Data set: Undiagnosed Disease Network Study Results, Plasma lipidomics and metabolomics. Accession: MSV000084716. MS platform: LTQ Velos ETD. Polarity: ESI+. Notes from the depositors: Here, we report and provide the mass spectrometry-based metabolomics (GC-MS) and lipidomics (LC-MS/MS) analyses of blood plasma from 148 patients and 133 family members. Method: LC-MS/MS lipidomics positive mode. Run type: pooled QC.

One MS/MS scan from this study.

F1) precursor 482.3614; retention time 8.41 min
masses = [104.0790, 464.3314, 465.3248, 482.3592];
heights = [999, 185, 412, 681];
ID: Tentative composition C24H53NO6P+. A better scan would help confirm this.
